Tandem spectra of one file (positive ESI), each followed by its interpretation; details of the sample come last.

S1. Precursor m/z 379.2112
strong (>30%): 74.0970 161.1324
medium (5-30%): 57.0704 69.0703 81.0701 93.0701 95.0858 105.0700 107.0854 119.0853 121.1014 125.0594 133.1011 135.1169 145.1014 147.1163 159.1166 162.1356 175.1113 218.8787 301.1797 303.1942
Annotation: Likely formula C21H30O6 ([M+H]+, ion C21H31O6+). Confidence 0.85. Observed at 7.1 min.
Peaks:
- 57.0704 C4H9+
- 69.0703 C5H9+
- 81.0701 C6H9+
- 93.0701 C7H9+
- 95.0858 C7H11+
- 105.0700 C8H9+
- 107.0854 C8H11+
- 119.0853 C9H11+
- 125.0594 C7H9O2+
- 135.1169 C10H15+
- 145.1014 C11H13+
- 147.1163 C11H15+
- 159.1166 C12H15+
- 161.1324 C12H17+
- 175.1113 C12H15O+
- 301.1797 C19H25O3+ loss of C2H6O3

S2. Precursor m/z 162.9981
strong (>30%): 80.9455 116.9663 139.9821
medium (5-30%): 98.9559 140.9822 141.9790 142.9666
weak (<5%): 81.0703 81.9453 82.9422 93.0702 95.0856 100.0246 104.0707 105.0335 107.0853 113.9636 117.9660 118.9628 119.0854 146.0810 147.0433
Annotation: Likely inorganic or metal-containing ion. Confidence 0.80. Observed at 7.2 min.

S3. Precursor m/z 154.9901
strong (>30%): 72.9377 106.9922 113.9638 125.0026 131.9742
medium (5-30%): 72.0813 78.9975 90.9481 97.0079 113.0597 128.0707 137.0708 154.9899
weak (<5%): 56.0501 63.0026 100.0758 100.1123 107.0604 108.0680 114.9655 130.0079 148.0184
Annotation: Reads as iron adduct ion (FeC4H7N2O+). Confidence 0.90. Observed at 7.4 min.

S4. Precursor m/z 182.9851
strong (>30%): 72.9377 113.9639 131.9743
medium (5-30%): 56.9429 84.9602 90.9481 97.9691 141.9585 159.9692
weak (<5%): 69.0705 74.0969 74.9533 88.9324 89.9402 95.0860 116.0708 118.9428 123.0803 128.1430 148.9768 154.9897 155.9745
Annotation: Likely inorganic or metal-containing ion. Confidence 0.80. Observed at 7.2 min.

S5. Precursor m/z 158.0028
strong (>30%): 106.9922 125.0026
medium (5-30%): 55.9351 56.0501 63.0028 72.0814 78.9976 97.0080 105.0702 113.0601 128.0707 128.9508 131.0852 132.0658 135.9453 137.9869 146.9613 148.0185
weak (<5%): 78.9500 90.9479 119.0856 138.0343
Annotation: No confident formula. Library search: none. Observed at 7.3 min.

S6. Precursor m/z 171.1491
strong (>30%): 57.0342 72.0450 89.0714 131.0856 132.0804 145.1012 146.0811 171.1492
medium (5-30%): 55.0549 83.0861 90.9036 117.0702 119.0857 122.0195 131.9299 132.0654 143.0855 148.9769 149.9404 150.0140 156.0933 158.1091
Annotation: Likely formula C9H18N2O ([M+H]+, ion C9H19N2O+). Observed at 7.4 min.

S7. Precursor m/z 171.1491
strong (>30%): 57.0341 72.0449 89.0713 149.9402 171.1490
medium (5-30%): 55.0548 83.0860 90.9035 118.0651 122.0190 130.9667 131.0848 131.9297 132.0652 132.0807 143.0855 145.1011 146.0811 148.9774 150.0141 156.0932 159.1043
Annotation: Likely formula C9H18N2O ([M+H]+, ion C9H19N2O+). Confidence 0.89. Observed at 7.2 min.
Peaks:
- 55.0548 C4H7+ loss of C5H12N2O
- 57.0341 C3H5O+ loss of C6H14N2
- 72.0449 C3H6NO+ loss of C6H13N
- 83.0860 C6H11+ loss of C3H8N2O
- 89.0713 C3H9N2O+ loss of C6H10
- 171.1490 C9H19N2O+ precursor

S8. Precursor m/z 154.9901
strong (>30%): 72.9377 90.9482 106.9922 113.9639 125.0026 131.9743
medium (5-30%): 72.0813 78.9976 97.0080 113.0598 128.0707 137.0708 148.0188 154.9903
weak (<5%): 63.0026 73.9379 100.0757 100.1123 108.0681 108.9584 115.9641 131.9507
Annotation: Reads as iron adduct ion (FeC4H7N2O+). Confidence 0.90. Observed at 7.2 min.

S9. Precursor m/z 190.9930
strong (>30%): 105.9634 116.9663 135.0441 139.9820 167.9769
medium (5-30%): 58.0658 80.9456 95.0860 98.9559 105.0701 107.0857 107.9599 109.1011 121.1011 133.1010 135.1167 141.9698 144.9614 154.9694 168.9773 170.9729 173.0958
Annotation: Likely inorganic or metal-containing ion. Confidence 0.80. Observed at 7.2 min.

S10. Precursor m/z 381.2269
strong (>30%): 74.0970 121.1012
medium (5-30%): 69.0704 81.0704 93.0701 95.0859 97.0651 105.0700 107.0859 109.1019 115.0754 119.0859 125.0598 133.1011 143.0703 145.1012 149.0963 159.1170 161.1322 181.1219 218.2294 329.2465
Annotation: Likely formula C21H32O6 ([M+H]+, ion C21H33O6+). Confidence 0.74. Observed at 7.2 min.
Peaks:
- 69.0704 C5H9+
- 81.0704 C6H9+
- 93.0701 C7H9+
- 95.0859 C7H11+
- 97.0651 C6H9O+
- 105.0700 C8H9+
- 107.0859 C8H11+
- 109.1019 C8H13+
- 115.0754 C6H11O2+
- 119.0859 C9H11+
- 125.0598 C7H9O2+
- 143.0703 C7H11O3+
- 145.1012 C11H13+
- 149.0963 C10H13O+
- 159.1170 C12H15+
- 161.1322 C12H17+
- 181.1219 C11H17O2+

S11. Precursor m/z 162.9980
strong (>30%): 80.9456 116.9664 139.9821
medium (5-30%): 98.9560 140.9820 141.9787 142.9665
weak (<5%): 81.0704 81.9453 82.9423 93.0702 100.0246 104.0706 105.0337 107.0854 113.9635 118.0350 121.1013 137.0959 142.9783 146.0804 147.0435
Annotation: Likely inorganic or metal-containing ion. Confidence 0.80. Observed at 7.3 min.

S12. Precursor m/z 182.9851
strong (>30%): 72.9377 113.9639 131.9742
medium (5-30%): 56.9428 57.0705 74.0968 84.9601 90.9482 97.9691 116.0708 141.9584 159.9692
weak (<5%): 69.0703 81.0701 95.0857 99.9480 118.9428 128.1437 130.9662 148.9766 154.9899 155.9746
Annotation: Likely inorganic or metal-containing ion. Confidence 0.80. Observed at 7.1 min.

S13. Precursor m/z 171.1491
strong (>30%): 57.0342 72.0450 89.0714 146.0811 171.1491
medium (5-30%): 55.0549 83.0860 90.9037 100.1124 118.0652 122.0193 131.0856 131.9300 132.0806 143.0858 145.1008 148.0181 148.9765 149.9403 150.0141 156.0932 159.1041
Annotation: Likely formula C9H18N2O ([M+H]+, ion C9H19N2O+). Confidence 0.80. Observed at 7.1 min.
Peaks:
- 55.0549 C4H7+ loss of C5H12N2O
- 57.0342 C3H5O+ loss of C6H14N2
- 72.0450 C3H6NO+ loss of C6H13N
- 83.0860 C6H11+ loss of C3H8N2O
- 89.0714 C3H9N2O+ loss of C6H10
- 100.1124 C6H14N+ loss of C3H5NO
- 171.1491 C9H19N2O+ precursor

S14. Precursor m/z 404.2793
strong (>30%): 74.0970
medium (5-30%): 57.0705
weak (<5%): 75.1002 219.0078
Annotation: The ion is C24H38NO4+. A better scan would help confirm this. Confidence 0.95. Observed at 7.4 min.
Peaks:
- 57.0705 C4H9+

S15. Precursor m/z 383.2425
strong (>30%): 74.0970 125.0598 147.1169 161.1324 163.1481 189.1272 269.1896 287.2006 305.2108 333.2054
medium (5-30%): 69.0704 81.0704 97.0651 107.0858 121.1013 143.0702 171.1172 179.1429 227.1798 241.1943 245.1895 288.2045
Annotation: Likely formula C21H34O6 ([M+H]+, ion C21H35O6+). Confidence 0.88. Observed at 7.1 min.
Peaks:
- 69.0704 C5H9+
- 81.0704 C6H9+
- 97.0651 C6H9O+
- 107.0858 C8H11+
- 125.0598 C7H9O2+
- 143.0702 C7H11O3+
- 147.1169 C11H15+
- 161.1324 C12H17+
- 163.1481 C12H19+
- 171.1172 C13H15+
- 179.1429 C12H19O+
- 189.1272 C13H17O+ loss of C8H18O5
- 245.1895 C17H25O+ loss of C4H10O5
- 269.1896 C19H25O+ loss of C2H10O5
- 287.2006 C19H27O2+ loss of C2H8O4
- 305.2108 C19H29O3+ loss of C2H6O3
- 333.2054 C20H29O4+ loss of CH6O2

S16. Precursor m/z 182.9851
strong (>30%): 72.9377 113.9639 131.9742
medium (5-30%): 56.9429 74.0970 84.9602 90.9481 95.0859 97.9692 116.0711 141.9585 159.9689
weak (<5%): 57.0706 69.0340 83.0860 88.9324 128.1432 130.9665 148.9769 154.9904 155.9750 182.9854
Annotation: Likely inorganic or metal-containing ion. Confidence 0.80. Observed at 7.3 min.

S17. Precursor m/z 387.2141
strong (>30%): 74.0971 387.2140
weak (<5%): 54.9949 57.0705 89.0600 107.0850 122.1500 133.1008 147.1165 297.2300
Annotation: Tentative composition C21H32NaO5+. A better scan would help confirm this. Observed at 7.3 min.

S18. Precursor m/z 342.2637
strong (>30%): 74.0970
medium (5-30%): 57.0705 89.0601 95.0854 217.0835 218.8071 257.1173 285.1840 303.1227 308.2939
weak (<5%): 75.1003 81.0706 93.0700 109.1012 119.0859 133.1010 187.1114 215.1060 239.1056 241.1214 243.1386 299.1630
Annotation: Tentative composition C19H36NO4+. Confidence 0.58. Observed at 7.4 min.
Peaks:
- 57.0705 C4H9+
- 74.0970 C4H12N+
- 95.0854 C7H11+

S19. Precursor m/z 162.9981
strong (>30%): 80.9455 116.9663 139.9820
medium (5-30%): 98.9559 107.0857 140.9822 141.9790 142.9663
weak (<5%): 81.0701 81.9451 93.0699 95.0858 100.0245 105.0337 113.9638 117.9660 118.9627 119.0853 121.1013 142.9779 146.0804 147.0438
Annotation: Likely inorganic or metal-containing ion. Confidence 0.80. Observed at 7.4 min.

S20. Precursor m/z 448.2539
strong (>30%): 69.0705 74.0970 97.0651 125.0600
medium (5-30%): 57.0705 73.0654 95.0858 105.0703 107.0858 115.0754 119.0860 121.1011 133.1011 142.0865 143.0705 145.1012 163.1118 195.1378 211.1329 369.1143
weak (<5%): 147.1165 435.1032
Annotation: Tentative composition C21H38NO9+. Confidence 0.78. Observed at 7.3 min.
Peaks:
- 57.0705 C4H9+
- 69.0705 C5H9+
- 73.0654 C4H9O+
- 95.0858 C7H11+
- 97.0651 C6H9O+
- 105.0703 C8H9+
- 107.0858 C8H11+
- 115.0754 C6H11O2+
- 119.0860 C9H11+
- 125.0600 C7H9O2+
- 143.0705 C7H11O3+
- 145.1012 C11H13+
- 147.1165 C11H15+
- 163.1118 C11H15O+
- 195.1378 C12H19O2+
- 211.1329 C12H19O3+

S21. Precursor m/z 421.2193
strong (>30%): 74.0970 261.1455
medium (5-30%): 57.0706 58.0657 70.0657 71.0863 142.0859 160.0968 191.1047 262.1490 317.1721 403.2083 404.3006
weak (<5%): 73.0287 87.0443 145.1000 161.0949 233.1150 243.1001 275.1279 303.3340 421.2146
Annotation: The ion is C21H34NaO7+. Another ion of the same compound would help confirm this. Some main peaks are unassigned, so the spectrum may be mixed. Observed at 7.3 min.

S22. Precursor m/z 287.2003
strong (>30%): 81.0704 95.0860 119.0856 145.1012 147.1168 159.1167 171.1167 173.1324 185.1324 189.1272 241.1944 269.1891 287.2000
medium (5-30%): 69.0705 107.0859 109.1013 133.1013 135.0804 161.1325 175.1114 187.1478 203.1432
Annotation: The ion is C19H27O2+. A better scan would help confirm this. Confidence 0.96. Observed at 7.3 min.
Peaks:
- 69.0705 C5H9+
- 81.0704 C6H9+
- 95.0860 C7H11+ loss of C12H16O2
- 107.0859 C8H11+ loss of C11H16O2
- 109.1013 C8H13+ loss of C11H14O2
- 119.0856 C9H11+ loss of C10H16O2
- 135.0804 C9H11O+ loss of C10H16O
- 145.1012 C11H13+ loss of C8H14O2
- 147.1168 C11H15+ loss of C8H12O2
- 159.1167 C12H15+ loss of C7H12O2
- 161.1325 C12H17+ loss of C7H10O2
- 171.1167 C13H15+ loss of C6H12O2
- 173.1324 C13H17+ loss of C6H10O2
- 175.1114 C12H15O+ loss of C7H12O
- 185.1324 C14H17+ loss of C5H10O2
- 187.1478 C14H19+ loss of C5H8O2
- 189.1272 C13H17O+ loss of C6H10O
- 203.1432 C14H19O+ loss of C5H8O
- 241.1944 C18H25+ loss of CH2O2
- 287.2000 C19H27O2+ precursor

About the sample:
Source given for the study: environmental samples
Instrument: Q Exactive HF
Preparation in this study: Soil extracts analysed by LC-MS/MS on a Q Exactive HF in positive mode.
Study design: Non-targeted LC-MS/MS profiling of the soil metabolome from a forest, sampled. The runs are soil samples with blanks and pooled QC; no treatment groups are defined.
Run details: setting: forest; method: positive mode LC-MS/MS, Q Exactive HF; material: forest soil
Project: Tuebingen Forest Soil Meta-Metabolome
Repository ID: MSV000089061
